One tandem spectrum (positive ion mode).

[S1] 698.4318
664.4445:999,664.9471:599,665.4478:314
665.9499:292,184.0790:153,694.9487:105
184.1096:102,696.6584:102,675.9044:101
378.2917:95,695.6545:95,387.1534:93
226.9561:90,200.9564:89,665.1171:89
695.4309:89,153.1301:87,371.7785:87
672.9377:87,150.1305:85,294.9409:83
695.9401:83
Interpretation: Neutral losses: H2S to 664.4445. tR 775 s.

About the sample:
Organism: Streptococcus vestibularis
Mass spectrometer: maXis
Material: biofilm extract
Project: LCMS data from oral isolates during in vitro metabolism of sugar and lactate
